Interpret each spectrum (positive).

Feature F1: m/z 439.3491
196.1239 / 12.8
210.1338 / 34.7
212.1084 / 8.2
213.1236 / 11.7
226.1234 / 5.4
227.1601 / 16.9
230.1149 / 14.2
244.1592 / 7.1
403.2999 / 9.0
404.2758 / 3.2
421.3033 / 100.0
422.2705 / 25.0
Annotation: Ion formula C25H47N2O4+; adduct and structure open. A better scan would help confirm this. Much of the strong signal is not assigned to this ion. It comes off at 573 s.

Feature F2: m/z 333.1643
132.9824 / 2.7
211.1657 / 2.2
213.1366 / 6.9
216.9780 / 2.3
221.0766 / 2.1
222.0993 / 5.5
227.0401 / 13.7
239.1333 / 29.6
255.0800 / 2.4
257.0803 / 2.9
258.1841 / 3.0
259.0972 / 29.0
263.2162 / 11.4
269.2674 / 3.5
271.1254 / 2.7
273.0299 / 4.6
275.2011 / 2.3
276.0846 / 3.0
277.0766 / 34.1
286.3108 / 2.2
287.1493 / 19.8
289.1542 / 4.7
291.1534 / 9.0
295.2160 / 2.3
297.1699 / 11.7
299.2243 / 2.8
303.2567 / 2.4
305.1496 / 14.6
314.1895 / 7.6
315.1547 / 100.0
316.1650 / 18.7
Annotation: Best ion formula, uncertain: C17H26NaO5+. It comes off at 572 s.

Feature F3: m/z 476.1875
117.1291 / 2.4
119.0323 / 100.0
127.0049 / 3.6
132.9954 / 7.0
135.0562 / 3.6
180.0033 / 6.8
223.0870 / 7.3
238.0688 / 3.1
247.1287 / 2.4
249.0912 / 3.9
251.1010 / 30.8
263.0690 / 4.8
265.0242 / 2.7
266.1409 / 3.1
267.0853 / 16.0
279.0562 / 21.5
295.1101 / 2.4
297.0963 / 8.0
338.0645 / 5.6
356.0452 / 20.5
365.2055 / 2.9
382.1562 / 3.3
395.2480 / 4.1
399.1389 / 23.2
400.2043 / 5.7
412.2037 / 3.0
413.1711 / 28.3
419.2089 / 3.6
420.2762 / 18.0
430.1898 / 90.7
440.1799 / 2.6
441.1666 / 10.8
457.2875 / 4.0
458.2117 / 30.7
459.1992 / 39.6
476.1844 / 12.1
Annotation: Best ion formula, uncertain: C24H30NO9+. It comes off at 585 s.

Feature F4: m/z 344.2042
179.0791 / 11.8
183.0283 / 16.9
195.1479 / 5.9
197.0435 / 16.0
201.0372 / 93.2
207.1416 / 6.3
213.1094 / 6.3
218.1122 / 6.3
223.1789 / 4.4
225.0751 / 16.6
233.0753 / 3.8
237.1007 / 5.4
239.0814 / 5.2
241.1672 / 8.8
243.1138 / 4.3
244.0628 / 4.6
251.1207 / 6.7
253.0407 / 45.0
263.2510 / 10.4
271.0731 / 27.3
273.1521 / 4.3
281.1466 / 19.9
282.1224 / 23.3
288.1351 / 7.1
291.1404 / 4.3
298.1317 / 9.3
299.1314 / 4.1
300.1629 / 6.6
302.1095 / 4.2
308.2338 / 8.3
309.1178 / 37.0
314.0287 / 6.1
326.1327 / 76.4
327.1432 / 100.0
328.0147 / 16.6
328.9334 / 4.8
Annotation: Best ion formula, uncertain: C17H30NO6+. A better scan would help confirm this. Much of the strong signal is not assigned to this ion. It comes off at 558 s.

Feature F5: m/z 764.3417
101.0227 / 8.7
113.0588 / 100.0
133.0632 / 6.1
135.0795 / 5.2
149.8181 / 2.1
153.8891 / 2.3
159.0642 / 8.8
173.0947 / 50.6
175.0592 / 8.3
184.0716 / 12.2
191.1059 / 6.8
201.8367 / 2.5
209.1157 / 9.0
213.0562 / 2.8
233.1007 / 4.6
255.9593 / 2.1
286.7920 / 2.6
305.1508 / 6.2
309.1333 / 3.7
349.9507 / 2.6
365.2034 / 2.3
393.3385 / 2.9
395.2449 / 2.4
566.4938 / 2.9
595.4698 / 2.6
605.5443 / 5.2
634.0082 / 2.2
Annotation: C38H54NO15+; most likely C38H50O15 as [M+NH4]+. No structure assigned. Estimated probability 0.72. It comes off at 575 s.
Fragment ions: 101.0227 C4H5O3+ | 113.0588 C6H9O2+ | 133.0632 C9H9O+ | 135.0795 C9H11O+ | 159.0642 C7H11O4+ | 173.0947 C12H13O+ | 175.0592 C7H11O5+ | 184.0716 C9H12O4+• | 191.1059 C12H15O2+ | 209.1157 C12H17O3+ | 233.1007 C10H17O6+ | 305.1508 C21H21O2+

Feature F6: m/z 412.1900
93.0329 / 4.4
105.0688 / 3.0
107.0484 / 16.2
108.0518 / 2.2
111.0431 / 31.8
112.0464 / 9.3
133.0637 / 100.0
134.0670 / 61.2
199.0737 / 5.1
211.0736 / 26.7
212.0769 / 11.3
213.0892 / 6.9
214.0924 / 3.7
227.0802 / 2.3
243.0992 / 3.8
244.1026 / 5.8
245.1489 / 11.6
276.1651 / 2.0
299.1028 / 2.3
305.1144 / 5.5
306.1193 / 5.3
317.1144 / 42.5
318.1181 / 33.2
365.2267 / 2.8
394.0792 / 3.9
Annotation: Fragments with one fitting formula: 111.0431 C6H7O2+, 107.0484 C7H7O+. No confident formula. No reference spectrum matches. It comes off at 549 s.

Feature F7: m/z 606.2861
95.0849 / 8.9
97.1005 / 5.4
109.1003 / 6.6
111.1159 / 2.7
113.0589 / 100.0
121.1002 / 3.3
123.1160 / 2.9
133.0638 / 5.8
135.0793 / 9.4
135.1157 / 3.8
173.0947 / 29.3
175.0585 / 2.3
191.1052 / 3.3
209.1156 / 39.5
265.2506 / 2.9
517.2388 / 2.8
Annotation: C31H44NO11+; most likely C31H40O11 as [M+NH4]+. No structure assigned. Estimated probability 0.80. It comes off at 547 s.
Fragment ions: 95.0849 C7H11+ | 97.1005 C7H13+ | 109.1003 C8H13+ | 113.0589 C6H9O2+ | 133.0638 C9H9O+ | 135.0793 C9H11O+ | 173.0947 C12H13O+ | 209.1156 C12H17O3+

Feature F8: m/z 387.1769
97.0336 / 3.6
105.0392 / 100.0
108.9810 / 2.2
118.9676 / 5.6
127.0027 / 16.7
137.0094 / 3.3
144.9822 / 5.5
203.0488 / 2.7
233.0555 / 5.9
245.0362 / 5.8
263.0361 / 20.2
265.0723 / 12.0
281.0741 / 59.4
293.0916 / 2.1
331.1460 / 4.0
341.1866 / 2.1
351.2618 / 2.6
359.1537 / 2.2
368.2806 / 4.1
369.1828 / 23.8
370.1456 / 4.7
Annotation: Best ion formula, uncertain: C22H27O6+. A better scan would help confirm this. Much of the strong signal is not assigned to this ion. It comes off at 572 s.

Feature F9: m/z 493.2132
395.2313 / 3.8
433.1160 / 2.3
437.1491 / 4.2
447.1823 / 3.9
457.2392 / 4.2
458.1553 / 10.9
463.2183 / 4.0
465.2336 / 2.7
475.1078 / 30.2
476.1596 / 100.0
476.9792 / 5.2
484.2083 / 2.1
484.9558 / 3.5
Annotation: Best ion formula, uncertain: C24H33N2O9+. A better scan would help confirm this. Much of the strong signal is not assigned to this ion. It comes off at 586 s.

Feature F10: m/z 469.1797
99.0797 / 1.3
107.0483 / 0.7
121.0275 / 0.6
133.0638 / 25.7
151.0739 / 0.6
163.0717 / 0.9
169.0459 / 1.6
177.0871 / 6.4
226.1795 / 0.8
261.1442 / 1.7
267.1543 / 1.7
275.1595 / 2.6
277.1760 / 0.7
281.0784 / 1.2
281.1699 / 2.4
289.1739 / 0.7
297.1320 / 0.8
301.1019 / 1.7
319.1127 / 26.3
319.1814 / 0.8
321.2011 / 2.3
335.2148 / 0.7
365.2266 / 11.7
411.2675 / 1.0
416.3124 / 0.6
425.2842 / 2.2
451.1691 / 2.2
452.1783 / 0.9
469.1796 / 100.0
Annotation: Best ion formula, uncertain: C24H30NaO8+. A better scan would help confirm this. Estimated probability 0.79. It comes off at 554 s.
Fragment ions: 99.0797 C6H11O+ | 133.0638 C9H9O+ | 169.0459 C6H10NaO4+ | 177.0871 C9H14NaO2+ | 261.1442 C14H22NaO3+ | 267.1543 C13H24NaO4+ | 275.1595 C15H24NaO3+ | 281.0784 C17H13O4+ | 301.1019 C15H18NaO5+ | 319.1127 C15H20NaO6+ | 451.1691 C24H28NaO7+ (loss of H2O) | 469.1796 C24H30NaO8+ (precursor)

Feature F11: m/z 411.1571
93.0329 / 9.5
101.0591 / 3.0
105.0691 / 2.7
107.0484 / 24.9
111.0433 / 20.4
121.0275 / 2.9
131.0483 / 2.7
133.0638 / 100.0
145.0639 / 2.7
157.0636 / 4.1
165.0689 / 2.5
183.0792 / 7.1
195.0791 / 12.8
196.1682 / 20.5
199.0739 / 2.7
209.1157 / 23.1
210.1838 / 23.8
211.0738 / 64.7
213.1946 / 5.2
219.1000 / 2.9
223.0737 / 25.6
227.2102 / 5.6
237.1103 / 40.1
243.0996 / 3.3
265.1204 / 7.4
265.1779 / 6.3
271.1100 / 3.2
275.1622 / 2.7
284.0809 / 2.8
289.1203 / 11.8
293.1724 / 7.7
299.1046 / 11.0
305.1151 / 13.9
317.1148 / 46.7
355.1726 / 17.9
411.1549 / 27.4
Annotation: Fragments with one fitting formula: 111.0433 C6H7O2+, 107.0484 C7H7O+, 93.0329 C6H5O+. No confident formula. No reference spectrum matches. It comes off at 564 s.

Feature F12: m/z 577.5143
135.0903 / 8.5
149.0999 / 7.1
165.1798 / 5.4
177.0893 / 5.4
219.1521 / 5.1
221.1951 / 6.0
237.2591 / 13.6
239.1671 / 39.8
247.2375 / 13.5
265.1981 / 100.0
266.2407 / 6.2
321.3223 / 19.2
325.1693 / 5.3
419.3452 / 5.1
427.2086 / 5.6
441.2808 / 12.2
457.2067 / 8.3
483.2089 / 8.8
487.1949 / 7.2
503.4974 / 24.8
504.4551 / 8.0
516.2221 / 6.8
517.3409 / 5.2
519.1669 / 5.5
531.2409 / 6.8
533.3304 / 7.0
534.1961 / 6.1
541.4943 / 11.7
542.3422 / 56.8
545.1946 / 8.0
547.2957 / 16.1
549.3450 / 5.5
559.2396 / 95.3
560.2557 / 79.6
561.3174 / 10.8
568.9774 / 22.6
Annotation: Ion formula C37H69O4+; adduct and structure open. A better scan would help confirm this. Much of the strong signal is not assigned to this ion. It comes off at 568 s.

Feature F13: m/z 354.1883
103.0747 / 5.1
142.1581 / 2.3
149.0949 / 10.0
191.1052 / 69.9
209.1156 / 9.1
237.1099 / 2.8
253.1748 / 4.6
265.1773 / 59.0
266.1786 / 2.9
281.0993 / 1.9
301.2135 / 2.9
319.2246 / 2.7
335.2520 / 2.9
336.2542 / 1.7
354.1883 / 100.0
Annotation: Tentative formulas, best first: C18H28NO6+ 0.69. If C18H28NO6+: peaks explained: 265.1773 C16H25O3+, 237.1099 C13H17O4+, 209.1156 C12H17O3+, 191.1052 C12H15O2+, 149.0949 C10H13O+, 103.0747 C5H11O2+. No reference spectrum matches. It comes off at 562 s.

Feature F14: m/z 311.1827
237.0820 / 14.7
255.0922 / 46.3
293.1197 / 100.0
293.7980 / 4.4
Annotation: Best ion formula, uncertain: C17H27O5+. A better scan would help confirm this. Much of the strong signal is not assigned to this ion. It comes off at 571 s.

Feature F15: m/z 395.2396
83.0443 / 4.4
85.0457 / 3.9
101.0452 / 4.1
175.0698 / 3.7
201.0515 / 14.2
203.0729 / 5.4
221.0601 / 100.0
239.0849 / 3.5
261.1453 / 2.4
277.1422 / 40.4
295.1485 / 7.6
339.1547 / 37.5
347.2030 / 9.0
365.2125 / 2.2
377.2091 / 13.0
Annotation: Best ion formula, uncertain: C22H35O6+. Another ion of the same compound would help confirm this. Much of the strong signal is not assigned to this ion. It comes off at 578 s.

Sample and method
Species: Homo sapiens
Instrument: LTQ Orbitrap Velos
Study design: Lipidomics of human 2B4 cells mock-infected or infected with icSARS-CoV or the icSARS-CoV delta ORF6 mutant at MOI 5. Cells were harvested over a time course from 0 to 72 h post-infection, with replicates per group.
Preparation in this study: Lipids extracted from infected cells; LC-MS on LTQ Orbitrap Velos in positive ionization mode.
Treatment: mock infection
Method: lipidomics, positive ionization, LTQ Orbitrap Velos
Material: cells
Time: 12 h post-infection
Strain: 2B4
Dose: MOI 5
Data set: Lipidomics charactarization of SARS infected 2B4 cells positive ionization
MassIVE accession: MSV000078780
